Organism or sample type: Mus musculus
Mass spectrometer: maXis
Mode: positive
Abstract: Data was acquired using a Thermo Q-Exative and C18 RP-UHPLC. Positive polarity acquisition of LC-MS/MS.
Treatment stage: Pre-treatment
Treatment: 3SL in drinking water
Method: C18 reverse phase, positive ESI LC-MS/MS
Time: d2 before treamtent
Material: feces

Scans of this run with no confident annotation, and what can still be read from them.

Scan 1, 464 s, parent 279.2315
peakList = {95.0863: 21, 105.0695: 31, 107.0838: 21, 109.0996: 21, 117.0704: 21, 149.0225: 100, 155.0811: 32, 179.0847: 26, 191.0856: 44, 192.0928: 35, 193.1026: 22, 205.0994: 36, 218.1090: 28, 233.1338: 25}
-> Best ion formula, uncertain: C18H31O2+. Much of the strong signal is not assigned to this ion.

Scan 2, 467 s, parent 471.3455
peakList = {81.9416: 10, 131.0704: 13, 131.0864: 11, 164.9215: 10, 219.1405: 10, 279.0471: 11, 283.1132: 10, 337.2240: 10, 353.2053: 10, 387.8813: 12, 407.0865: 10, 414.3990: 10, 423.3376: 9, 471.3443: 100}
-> Best ion formula, uncertain: C30H47O4+.

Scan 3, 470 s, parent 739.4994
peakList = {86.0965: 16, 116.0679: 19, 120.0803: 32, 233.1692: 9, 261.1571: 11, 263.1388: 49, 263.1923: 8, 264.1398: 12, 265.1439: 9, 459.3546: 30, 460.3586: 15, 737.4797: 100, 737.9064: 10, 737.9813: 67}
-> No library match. No confident formula. By mass alone: 120.0803 C8H10N+, 86.0965 C5H12N+. Possible markers: 120.0803 (phenylalanine immonium), 86.0965 (leucine or isoleucine immonium).

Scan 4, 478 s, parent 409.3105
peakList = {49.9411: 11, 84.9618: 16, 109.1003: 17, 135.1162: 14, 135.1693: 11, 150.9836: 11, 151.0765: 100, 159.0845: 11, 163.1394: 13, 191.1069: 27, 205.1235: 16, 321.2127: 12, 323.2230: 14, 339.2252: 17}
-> Best ion formula, uncertain: C28H41O2+.

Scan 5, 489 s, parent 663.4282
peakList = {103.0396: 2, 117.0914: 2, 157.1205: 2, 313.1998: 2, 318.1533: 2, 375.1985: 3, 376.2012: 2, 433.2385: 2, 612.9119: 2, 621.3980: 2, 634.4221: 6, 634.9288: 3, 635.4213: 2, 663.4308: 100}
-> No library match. No confident formula. By mass alone: 117.0914 C6H13O2+, 103.0396 C4H7O3+.

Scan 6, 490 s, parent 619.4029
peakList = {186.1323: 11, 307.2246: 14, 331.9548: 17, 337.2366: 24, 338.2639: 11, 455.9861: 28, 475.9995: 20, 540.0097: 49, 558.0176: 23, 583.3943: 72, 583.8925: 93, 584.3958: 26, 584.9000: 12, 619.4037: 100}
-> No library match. No confident formula.

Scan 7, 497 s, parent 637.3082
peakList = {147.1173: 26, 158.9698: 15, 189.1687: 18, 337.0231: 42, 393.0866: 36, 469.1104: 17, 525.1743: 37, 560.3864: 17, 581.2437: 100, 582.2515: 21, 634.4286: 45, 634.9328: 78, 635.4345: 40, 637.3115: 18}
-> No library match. No confident formula. Neutral losses: C4H8 to 581.2437. By mass alone: 147.1173 C11H15+.

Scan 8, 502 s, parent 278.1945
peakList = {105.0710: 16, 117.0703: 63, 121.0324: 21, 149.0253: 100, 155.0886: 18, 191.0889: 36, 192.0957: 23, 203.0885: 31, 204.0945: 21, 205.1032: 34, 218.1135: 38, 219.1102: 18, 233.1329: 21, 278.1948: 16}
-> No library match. Ranked ion formulas (unconfirmed): C17H28NS+, score 0.16. By mass alone: 117.0703 C9H9+.
